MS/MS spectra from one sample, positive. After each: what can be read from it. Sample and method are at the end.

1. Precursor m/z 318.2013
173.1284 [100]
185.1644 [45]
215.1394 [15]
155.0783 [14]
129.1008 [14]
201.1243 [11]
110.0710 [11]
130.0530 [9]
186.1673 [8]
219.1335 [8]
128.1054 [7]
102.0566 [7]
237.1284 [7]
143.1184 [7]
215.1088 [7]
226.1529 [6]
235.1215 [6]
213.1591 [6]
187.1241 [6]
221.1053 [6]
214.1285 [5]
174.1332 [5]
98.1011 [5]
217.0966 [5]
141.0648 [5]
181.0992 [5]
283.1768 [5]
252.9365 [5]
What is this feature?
Likely formula C14H27N3O5 ([M+H]+, ion C14H28N3O5+). Elutes at 132 s.
Fragment ions: 219.1335 C9H19N2O4+; 215.1394 C10H19N2O3+; 213.1591 C11H21N2O2+; 201.1243 C9H17N2O3+; 185.1644 C10H21N2O+; 173.1284 C8H17N2O2+; 143.1184 C7H15N2O+; 141.0648 C6H9N2O2+; 110.0710 C5H8N3+
Structure candidates for C14H27N3O5 [M+H]+, most likely first: Ser-Leu-Val, CC(C)CC(NC(=O)C(N)CO)C(=O)NC(C(=O)O)C(C)C (0.14); Thr-Val-Val, CC(C)C(NC(=O)C(NC(=O)C(N)C(C)O)C(C)C)C(=O)O (0.05); Ser-Ile-Val, CCC(C)C(NC(=O)C(N)CO)C(=O)NC(C(=O)O)C(C)C (0.05); Val-Leu-Ser, CC(C)CC(NC(=O)C(N)C(C)C)C(=O)NC(CO)C(=O)O (0.04); other (0.72)

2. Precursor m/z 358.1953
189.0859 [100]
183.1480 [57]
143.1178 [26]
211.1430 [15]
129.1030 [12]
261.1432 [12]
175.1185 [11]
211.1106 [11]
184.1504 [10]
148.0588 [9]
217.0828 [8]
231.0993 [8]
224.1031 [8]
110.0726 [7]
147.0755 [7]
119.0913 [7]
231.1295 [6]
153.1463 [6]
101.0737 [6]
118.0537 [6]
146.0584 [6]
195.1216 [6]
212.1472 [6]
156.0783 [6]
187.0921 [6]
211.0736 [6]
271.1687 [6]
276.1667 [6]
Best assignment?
Likely formula C16H27N3O6 ([M+H]+, ion C16H28N3O6+). A better scan would help confirm this. Elutes at 140 s.
Fragment ions: 261.1432 C11H21N2O5+; 224.1031 C10H14N3O3+; 217.0828 C8H13N2O5+; 211.1430 C11H19N2O2+; 189.0859 C7H13N2O4+; 183.1480 C10H19N2O+; 147.0755 C5H11N2O3+; 143.1178 C7H15N2O+; 129.1030 C6H13N2O+

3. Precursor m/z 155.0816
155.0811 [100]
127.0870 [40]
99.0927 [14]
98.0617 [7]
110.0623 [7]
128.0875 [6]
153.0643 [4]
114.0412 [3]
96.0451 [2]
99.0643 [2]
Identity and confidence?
[M+H]+ of C7H10N2O2; a weak lead is Cyclo-prolylglycine, O=C1NCC(=O)N2CCCC12 or something close to it. A better scan would help confirm this. Elutes at 126 s.
Fragment ions: 155.0811 C7H11N2O2+ (precursor); 127.0870 C6H11N2O+; 96.0451 C5H6NO+
Structure candidates for C7H10N2O2 [M+H]+, most likely first: Cyclo-prolylglycine, O=C1NCC(=O)N2CCCC12 (0.63); 1-prop-2-enylpiperazine-2,5-dione, C=CCN1CC(=O)NCC1=O (0.16); 4-prop-2-enylpiperazine-2,6-dione, C=CCN1CC(=O)NC(=O)C1 (0.04); other (0.17)

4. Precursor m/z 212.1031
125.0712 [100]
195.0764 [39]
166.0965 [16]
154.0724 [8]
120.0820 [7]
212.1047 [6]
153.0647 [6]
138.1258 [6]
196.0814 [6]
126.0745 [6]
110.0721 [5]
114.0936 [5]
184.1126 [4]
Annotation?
Likely formula C9H13N3O3 ([M+H]+, ion C9H14N3O3+). A better scan would help confirm this. Elutes at 113 s.
Fragment ions: 212.1047 C9H14N3O3+ (precursor); 195.0764 C9H11N2O3+; 166.0965 C8H12N3O+; 125.0712 C6H9N2O+; 110.0721 C5H8N3+

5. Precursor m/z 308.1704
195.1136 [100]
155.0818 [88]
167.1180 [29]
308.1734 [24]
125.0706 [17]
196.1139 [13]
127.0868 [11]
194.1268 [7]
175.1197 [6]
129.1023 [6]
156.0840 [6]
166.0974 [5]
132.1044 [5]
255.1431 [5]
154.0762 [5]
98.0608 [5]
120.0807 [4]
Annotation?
By mass alone: 167.1180 C9H15N2O+, 129.1023 C6H13N2O+, 127.0868 C6H11N2O+. No formula scored well. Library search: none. Elutes at 133 s.

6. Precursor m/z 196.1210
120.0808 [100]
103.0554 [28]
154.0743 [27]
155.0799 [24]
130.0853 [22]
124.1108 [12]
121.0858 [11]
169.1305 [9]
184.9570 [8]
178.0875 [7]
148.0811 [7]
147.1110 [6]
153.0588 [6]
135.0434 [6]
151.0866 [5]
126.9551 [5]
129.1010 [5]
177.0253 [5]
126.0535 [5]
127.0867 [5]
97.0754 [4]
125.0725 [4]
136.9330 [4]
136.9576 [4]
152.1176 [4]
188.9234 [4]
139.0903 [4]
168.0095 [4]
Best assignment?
Mass differences fit C3H6 to 154.0743. By mass alone: 151.0866 C8H11N2O+, 120.0808 C8H10N+. Possible markers: 120.0808 (phenylalanine immonium). No formula scored well. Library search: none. Elutes at 132 s.

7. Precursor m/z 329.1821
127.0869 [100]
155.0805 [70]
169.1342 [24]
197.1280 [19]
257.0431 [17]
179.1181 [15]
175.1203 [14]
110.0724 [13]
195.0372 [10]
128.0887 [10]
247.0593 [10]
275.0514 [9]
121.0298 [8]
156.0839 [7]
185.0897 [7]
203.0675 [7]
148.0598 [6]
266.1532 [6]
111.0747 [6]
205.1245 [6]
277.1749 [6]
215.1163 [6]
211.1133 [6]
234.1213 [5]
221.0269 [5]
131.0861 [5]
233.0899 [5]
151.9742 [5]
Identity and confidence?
Best ion formula, uncertain: C14H25N4O5+. Elutes at 109 s.
Fragment ions: 197.1280 C10H17N2O2+; 179.1181 C10H15N2O+; 169.1342 C9H17N2O+; 155.0805 C7H11N2O2+; 148.0598 C5H10NO4+; 131.0861 C10H11+; 127.0869 C6H11N2O+

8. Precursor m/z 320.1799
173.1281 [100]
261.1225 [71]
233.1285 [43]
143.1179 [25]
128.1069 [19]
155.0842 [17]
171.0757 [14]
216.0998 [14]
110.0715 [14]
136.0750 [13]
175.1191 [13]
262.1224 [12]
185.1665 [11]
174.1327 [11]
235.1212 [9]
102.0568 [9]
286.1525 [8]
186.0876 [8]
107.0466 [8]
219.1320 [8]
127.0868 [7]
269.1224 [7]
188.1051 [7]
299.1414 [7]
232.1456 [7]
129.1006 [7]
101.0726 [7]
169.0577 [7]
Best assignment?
By mass alone: 171.0757 C7H11N2O3+, 143.1179 C7H15N2O+, 128.1069 C7H14NO+, 127.0868 C6H11N2O+. No formula scored well. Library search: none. Elutes at 115 s.

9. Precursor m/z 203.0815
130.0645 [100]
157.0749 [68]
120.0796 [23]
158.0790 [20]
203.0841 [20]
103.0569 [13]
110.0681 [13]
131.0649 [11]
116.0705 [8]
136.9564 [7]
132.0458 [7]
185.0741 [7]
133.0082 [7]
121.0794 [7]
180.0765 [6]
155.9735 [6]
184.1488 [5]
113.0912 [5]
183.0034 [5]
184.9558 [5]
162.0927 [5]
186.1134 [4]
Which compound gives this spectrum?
Composition C11H11N2O2+; not identified further. A better scan would help confirm this. Elutes at 120 s.

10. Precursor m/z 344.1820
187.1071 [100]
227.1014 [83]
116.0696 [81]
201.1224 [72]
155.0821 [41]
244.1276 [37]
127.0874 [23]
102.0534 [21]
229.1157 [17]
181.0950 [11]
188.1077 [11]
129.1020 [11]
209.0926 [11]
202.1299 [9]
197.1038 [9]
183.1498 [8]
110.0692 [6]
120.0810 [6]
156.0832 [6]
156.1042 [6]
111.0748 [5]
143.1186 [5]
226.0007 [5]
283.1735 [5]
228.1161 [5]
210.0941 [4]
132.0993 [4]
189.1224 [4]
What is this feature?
Best ion formula, uncertain: C15H26N3O6+. Elutes at 126 s.
Fragment ions: 244.1276 C10H18N3O4+; 227.1014 C10H15N2O4+; 209.0926 C10H13N2O3+; 201.1224 C9H17N2O3+; 189.1224 C8H17N2O3+; 187.1071 C8H15N2O3+; 183.1498 C10H19N2O+; 155.0821 C7H11N2O2+; 143.1186 C7H15N2O+; 129.1020 C6H13N2O+; 127.0874 C6H11N2O+; 120.0810 C8H10N+; 116.0696 C5H10NO2+

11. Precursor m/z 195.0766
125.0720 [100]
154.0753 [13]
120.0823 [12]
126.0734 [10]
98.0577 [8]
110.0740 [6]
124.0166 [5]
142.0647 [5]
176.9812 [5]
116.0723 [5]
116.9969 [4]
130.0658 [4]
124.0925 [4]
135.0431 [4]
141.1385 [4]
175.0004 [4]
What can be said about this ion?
Composition C9H11N2O3+; not identified further. A better scan would help confirm this. Elutes at 115 s.

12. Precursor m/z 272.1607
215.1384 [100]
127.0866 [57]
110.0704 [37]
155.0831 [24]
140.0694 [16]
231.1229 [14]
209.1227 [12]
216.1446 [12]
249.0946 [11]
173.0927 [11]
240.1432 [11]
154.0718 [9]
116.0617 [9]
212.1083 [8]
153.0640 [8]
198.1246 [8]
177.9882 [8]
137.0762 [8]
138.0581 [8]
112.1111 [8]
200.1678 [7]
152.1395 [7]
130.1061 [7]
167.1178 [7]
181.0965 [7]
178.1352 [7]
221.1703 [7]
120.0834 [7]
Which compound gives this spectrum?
Best ion formula, uncertain: C12H22N3O4+. Elutes at 113 s.
Fragment ions: 215.1384 C10H19N2O3+; 181.0965 C9H13N2O2+; 173.0927 C7H13N2O3+; 167.1178 C9H15N2O+; 127.0866 C6H11N2O+; 112.1111 C7H14N+; 110.0704 C5H8N3+
Structure candidates for C12H21N3O4 [M+H]+, most likely first: Gly-Pro-Val, CC(C)C(NC(=O)C1CCCN1C(=O)CN)C(=O)O (0.19); other (0.81)

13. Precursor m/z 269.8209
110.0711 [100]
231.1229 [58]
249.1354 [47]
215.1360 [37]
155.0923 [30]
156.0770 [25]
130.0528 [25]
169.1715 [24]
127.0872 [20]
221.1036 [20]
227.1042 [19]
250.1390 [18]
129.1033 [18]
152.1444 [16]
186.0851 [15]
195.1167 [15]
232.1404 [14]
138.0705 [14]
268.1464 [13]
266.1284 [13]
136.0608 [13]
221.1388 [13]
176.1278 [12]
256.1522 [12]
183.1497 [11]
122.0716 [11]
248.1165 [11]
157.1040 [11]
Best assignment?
No formula scored well. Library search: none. Elutes at 123 s.

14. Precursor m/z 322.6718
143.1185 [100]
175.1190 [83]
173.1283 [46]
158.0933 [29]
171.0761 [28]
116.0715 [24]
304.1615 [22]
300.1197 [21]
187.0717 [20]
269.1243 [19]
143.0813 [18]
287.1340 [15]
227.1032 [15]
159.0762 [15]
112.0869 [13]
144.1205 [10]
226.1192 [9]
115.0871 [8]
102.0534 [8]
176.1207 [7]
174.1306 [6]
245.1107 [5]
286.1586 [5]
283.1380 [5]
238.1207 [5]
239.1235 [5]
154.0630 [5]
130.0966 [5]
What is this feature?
By mass alone: 115.0871 C5H11N2O+. No formula scored well. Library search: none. Elutes at 136 s.

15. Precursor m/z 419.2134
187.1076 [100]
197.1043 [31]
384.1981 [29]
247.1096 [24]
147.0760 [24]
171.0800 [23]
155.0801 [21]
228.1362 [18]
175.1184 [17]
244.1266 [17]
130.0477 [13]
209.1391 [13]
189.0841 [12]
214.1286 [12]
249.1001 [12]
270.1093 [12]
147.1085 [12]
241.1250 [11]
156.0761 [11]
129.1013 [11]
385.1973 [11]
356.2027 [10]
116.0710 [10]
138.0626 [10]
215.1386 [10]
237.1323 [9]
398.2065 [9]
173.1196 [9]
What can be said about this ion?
By mass alone: 156.0761 C6H10N3O2+, 147.0760 C5H11N2O3+, 116.0710 C5H10NO2+. No formula scored well. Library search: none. Elutes at 131 s.

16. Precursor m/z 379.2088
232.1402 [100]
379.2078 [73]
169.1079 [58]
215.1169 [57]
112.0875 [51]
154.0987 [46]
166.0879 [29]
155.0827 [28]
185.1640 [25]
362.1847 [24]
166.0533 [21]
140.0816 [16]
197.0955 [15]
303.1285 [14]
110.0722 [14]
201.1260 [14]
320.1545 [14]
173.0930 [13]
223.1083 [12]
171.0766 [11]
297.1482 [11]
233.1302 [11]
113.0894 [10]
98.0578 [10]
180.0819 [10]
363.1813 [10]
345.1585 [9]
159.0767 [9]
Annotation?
[M+H]+ of C17H26N6O4; a weak lead is Arg-Gly-Phe, NC(N)=NCCCC(N)C(=O)NCC(=O)NC(Cc1ccccc1)C(=O)O or something close to it. Elutes at 134 s.
Fragment ions: 379.2078 C17H27N6O4+ (precursor); 232.1402 C8H18N5O3+; 223.1083 C11H15N2O3+; 215.1169 C13H15N2O+; 201.1260 C12H15N3+•; 185.1640 C10H21N2O+; 171.0766 C7H11N2O3+; 169.1079 C7H13N4O+; 166.0533 C11H6N2+•; 159.0767 C6H11N2O3+; 140.0816 C6H10N3O+; 112.0875 C5H10N3+
Structure candidates for C17H26N6O4 [M+H]+, most likely first: Arg-Gly-Phe, NC(N)=NCCCC(N)C(=O)NCC(=O)NC(Cc1ccccc1)C(=O)O (0.68); other (0.32)

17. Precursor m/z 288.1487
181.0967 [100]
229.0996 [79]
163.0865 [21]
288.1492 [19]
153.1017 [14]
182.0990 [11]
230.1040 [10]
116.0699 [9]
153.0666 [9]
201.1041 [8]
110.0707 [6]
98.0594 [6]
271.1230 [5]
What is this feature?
Likely formula C11H21N5O2S ([M+H]+, ion C11H22N5O2S+). Elutes at 110 s.
Fragment ions: 288.1492 C11H22N5O2S+ (precursor); 271.1230 C11H19N4O2S+; 229.0996 C10H17N2O2S+; 181.0967 C9H13N2O2+; 163.0865 C9H11N2O+; 153.1017 C8H13N2O+; 153.0666 C7H9N2O2+; 116.0699 C5H10NO2+; 110.0707 C5H8N3+; 98.0594 C5H8NO+
Structure candidates for C11H21N5O2S [M+H]+, most likely first: CSCCC1NC(=O)C(CCCNC(=N)N)NC1=O (in silico) (0.20); other (0.80)

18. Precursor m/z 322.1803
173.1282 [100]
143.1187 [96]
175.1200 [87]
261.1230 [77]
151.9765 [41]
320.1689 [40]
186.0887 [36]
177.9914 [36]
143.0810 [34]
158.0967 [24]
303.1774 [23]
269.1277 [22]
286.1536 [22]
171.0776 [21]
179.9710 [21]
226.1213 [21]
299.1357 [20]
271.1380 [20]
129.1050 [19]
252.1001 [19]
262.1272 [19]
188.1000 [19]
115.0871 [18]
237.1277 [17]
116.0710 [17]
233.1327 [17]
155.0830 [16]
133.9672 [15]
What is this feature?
By mass alone: 158.0967 C11H12N+, 143.1187 C7H15N2O+, 143.0810 C6H11N2O2+, 116.0710 C5H10NO2+, 115.0871 C5H11N2O+. No formula scored well. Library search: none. Elutes at 111 s.

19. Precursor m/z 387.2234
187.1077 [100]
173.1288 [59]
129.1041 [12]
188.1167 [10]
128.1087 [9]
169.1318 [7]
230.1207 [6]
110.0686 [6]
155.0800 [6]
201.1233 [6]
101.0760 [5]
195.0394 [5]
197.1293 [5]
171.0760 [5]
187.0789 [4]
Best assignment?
Best ion formula, uncertain: C17H31N4O6+. Elutes at 125 s.
Fragment ions: 201.1233 C9H17N2O3+; 197.1293 C10H17N2O2+; 195.0394 C8H7N2O4+; 187.1077 C8H15N2O3+; 173.1288 C8H17N2O2+; 171.0760 C7H11N2O3+

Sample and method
Source: Staphylococcus aureus
Mass spectrometer: maXis
Method: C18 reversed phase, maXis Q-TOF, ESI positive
Extract: methanol-water (4:1)
Setting: anaerobic
Strain: JE2
Medium: BHI with XAD16
Treatment: monoculture
Material: culture XAD16 extract
Dataset: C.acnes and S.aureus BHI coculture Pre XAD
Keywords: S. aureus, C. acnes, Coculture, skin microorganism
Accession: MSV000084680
